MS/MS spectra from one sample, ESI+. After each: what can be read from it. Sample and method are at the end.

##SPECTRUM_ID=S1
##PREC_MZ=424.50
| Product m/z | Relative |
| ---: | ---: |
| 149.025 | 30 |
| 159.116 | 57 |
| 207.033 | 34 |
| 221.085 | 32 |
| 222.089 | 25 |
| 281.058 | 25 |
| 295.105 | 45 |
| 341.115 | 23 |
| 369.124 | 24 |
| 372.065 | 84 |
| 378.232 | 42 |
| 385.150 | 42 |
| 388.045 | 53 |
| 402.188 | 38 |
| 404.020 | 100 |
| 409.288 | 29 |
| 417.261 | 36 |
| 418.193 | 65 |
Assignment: Likely siloxane background ion. This scan alone may not settle the call. Confidence 0.93. Retention 5.5 min.

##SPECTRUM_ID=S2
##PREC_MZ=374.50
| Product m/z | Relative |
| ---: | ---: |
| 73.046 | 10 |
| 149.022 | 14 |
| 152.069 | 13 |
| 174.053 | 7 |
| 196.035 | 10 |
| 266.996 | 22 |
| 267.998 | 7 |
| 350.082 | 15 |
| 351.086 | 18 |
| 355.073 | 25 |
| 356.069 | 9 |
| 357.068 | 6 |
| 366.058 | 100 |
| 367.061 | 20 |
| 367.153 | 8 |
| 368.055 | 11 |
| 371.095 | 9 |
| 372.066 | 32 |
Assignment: Likely siloxane background ion. This scan alone may not settle the call. Confidence 0.93. Retention 5.6 min.

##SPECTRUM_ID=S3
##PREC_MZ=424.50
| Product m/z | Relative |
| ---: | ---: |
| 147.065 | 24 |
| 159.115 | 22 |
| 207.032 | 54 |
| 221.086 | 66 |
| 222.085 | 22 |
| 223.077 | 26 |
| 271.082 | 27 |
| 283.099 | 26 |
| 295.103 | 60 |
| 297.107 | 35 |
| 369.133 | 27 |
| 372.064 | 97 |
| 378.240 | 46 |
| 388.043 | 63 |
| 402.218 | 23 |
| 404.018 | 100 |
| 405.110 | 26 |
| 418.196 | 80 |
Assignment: Likely siloxane background ion. This scan alone may not settle the call. Confidence 0.93. Retention 5.6 min.

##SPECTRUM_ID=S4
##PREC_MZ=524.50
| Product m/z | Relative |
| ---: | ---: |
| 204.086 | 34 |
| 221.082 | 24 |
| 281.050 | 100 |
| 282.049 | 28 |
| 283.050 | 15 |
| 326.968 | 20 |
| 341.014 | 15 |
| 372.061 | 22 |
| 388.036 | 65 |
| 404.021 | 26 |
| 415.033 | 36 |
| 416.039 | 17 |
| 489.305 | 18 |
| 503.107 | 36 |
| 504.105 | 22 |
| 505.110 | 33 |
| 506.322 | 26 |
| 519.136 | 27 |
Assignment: Likely siloxane background ion. This scan alone may not settle the call. Confidence 0.93. Retention 5.6 min.

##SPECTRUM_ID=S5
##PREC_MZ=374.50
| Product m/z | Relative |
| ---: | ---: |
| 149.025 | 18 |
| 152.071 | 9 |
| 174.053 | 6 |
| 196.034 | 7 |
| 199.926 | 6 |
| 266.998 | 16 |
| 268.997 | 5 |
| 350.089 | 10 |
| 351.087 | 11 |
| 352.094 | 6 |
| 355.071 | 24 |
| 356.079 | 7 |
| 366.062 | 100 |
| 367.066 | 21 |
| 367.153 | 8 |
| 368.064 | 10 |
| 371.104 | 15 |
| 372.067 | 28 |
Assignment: Likely siloxane background ion. This scan alone may not settle the call. Confidence 0.93. Retention 5.6 min.

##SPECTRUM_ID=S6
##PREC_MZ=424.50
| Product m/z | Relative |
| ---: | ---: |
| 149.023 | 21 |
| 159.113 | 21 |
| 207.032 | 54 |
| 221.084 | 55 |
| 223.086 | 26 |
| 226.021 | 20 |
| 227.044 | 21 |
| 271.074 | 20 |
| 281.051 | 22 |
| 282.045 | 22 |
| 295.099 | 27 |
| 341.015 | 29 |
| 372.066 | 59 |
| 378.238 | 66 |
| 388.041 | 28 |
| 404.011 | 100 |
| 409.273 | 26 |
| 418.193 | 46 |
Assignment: Likely siloxane background ion. This scan alone may not settle the call. Confidence 0.93. Retention 5.6 min.

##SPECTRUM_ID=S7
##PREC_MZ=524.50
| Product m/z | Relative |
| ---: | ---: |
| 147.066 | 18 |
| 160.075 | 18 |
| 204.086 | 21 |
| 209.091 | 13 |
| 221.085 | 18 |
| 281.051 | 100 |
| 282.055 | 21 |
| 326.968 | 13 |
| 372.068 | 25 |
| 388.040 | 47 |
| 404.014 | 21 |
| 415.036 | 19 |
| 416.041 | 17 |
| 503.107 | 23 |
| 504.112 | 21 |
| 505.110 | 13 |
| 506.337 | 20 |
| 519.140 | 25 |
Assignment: Likely siloxane background ion. This scan alone may not settle the call. Confidence 0.93. Retention 5.6 min.

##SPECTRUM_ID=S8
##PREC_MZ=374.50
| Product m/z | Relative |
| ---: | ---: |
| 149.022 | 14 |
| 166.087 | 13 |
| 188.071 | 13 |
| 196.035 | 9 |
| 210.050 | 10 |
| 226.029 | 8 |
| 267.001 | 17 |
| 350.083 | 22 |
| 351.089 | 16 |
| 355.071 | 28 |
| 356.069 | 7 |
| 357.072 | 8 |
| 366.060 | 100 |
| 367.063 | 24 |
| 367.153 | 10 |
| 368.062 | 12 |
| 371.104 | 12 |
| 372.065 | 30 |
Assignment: Likely siloxane background ion. This scan alone may not settle the call. Confidence 0.93. Retention 5.6 min.

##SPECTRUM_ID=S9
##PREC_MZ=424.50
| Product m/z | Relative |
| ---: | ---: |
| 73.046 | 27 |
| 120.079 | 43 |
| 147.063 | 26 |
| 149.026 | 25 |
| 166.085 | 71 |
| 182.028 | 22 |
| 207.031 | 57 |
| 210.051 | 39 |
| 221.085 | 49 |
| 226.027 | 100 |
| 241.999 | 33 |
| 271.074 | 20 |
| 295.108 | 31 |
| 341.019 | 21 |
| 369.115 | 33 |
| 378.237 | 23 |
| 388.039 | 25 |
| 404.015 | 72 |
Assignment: Likely siloxane background ion. This scan alone may not settle the call. Confidence 0.93. Retention 5.6 min.

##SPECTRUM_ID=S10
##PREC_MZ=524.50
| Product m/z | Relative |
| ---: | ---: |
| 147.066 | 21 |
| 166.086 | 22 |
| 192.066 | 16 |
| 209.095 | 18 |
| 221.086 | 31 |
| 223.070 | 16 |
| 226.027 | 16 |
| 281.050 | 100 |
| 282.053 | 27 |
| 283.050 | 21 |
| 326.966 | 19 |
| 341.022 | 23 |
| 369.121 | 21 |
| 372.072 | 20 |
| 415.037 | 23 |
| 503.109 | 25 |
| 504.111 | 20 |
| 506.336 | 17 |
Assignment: Likely siloxane background ion. This scan alone may not settle the call. Confidence 0.93. Retention 5.6 min.

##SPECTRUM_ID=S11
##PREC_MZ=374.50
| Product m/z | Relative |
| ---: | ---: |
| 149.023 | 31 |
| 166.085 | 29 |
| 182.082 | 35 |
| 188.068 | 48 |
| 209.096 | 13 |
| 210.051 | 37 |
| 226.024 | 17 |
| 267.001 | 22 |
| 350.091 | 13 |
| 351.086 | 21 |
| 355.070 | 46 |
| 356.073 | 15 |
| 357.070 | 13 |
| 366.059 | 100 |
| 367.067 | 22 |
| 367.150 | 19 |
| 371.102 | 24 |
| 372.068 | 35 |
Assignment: Likely siloxane background ion. This scan alone may not settle the call. Confidence 0.93. Retention 5.6 min.

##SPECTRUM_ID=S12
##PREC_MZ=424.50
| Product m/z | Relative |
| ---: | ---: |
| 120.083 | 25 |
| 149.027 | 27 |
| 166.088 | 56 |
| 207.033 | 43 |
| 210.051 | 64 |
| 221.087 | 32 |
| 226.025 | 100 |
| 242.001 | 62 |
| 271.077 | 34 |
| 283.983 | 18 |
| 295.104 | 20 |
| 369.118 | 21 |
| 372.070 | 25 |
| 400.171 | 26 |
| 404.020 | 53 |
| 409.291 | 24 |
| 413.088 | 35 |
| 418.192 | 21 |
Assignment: Likely siloxane background ion. This scan alone may not settle the call. Confidence 0.93. Retention 5.6 min.

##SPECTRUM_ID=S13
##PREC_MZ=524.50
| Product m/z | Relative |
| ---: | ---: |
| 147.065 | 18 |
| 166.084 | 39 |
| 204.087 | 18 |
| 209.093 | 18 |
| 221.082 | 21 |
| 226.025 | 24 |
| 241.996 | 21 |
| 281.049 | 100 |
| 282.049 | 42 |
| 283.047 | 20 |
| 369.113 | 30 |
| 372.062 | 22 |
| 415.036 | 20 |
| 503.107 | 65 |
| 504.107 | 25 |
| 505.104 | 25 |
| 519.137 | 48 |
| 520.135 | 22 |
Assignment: Likely siloxane background ion. This scan alone may not settle the call. Confidence 0.93. Retention 5.6 min.

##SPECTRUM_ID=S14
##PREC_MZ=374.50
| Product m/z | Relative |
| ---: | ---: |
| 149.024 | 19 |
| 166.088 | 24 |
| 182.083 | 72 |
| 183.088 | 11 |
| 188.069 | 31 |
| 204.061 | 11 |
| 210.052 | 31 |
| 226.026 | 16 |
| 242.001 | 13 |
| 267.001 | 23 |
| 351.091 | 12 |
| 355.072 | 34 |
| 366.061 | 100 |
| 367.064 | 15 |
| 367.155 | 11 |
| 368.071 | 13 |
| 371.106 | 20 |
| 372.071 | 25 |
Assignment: Likely siloxane background ion. This scan alone may not settle the call. Confidence 0.93. Retention 5.6 min.

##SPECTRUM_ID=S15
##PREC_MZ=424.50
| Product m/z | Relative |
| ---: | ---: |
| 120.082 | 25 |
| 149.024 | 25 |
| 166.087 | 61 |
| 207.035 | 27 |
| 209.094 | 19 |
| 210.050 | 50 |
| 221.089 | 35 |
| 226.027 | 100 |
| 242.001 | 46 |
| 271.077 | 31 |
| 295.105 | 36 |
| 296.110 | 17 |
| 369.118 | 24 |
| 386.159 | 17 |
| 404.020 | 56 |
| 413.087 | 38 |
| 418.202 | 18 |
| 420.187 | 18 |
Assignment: Likely siloxane background ion. This scan alone may not settle the call. Confidence 0.93. Retention 5.6 min.

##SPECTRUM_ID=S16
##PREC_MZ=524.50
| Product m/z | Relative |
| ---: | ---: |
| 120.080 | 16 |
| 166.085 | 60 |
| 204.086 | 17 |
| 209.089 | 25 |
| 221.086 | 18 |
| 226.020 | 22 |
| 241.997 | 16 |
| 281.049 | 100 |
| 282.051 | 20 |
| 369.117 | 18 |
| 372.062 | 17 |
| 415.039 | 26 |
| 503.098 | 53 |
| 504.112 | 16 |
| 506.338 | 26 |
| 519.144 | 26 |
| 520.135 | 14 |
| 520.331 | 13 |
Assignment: Likely siloxane background ion. This scan alone may not settle the call. Confidence 0.93. Retention 5.6 min.

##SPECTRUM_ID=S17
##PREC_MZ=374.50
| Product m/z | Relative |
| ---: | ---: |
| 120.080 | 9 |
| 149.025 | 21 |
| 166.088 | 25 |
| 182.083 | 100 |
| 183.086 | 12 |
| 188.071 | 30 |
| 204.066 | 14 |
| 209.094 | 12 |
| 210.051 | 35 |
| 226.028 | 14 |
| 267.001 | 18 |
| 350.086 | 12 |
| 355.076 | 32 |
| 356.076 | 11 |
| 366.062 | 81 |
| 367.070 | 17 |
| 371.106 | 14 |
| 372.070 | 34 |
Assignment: Likely siloxane background ion. This scan alone may not settle the call. Confidence 0.93. Retention 5.6 min.

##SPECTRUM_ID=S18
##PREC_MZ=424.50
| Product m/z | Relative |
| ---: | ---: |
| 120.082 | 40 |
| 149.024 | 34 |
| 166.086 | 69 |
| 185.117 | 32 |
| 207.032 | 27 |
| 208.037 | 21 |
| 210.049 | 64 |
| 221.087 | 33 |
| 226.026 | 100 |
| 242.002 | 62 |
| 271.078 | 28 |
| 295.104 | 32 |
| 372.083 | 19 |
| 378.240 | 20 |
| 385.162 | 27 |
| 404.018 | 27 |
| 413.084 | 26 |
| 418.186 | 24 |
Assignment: Likely siloxane background ion. This scan alone may not settle the call. Confidence 0.93. Retention 5.6 min.

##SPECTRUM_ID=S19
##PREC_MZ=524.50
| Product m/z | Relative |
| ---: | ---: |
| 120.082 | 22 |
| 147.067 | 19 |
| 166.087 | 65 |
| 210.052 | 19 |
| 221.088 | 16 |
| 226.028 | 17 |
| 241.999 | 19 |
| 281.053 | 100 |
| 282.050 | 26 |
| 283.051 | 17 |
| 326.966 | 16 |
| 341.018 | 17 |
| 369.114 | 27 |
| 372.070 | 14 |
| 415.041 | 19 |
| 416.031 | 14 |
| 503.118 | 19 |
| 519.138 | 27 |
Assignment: Likely siloxane background ion. This scan alone may not settle the call. Confidence 0.93. Retention 5.6 min.

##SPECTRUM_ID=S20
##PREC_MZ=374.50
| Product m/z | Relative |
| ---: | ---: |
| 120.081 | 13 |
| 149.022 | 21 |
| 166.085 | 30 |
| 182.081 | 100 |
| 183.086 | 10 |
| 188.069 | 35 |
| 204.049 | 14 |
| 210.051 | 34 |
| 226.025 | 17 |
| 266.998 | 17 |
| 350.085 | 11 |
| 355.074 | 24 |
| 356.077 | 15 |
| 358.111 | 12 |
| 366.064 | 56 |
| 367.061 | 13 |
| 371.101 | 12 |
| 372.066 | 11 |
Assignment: Likely siloxane background ion. This scan alone may not settle the call. Confidence 0.93. Retention 5.6 min.

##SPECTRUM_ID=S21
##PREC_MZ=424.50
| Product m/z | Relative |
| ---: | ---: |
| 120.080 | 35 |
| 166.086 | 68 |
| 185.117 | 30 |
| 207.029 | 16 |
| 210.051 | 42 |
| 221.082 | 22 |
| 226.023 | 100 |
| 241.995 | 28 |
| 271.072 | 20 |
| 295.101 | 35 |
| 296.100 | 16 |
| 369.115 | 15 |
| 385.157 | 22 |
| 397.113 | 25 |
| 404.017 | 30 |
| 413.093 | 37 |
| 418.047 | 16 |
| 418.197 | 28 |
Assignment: Likely siloxane background ion. This scan alone may not settle the call. Confidence 0.93. Retention 5.6 min.

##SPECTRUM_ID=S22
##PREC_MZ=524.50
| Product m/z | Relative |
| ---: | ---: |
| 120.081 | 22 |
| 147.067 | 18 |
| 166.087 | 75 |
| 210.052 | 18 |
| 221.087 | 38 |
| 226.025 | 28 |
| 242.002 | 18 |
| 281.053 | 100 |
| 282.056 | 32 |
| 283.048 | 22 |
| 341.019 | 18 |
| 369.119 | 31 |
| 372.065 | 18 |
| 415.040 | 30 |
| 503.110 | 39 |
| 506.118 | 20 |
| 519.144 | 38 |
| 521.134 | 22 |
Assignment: Likely siloxane background ion. This scan alone may not settle the call. Confidence 0.93. Retention 5.6 min.

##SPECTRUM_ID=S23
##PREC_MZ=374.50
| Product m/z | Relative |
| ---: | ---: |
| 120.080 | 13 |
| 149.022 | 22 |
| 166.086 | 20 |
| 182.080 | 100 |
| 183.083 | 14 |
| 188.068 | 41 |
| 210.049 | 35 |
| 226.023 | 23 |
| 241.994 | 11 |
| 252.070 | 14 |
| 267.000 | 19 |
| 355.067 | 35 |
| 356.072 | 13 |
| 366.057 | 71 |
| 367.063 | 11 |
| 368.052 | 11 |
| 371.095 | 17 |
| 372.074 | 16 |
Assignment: Likely siloxane background ion. This scan alone may not settle the call. Confidence 0.93. Retention 5.7 min.

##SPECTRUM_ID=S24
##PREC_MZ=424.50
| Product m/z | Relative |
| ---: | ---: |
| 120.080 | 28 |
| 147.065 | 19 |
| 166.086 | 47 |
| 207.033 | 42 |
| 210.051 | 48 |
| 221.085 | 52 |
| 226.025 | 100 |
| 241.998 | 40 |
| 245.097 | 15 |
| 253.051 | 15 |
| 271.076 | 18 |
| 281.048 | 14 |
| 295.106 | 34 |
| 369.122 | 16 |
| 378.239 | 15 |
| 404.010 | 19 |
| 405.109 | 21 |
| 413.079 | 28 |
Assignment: Likely siloxane background ion. This scan alone may not settle the call. Confidence 0.93. Retention 5.7 min.

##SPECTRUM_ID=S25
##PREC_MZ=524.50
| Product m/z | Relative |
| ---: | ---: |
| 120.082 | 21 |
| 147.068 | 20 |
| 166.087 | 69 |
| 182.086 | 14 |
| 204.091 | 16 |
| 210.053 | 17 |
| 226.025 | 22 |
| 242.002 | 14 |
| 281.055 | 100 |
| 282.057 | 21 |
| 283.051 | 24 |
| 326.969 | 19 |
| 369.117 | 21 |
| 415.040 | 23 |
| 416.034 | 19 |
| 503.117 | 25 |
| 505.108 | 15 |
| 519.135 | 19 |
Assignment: Likely siloxane background ion. This scan alone may not settle the call. Confidence 0.93. Retention 5.7 min.

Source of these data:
Sample origin: Homo sapiens
MS platform: TripleTOF 5600+
Material: serum
Method: SWATH positive mode
Clinical group: NASH without carcinoma
Title: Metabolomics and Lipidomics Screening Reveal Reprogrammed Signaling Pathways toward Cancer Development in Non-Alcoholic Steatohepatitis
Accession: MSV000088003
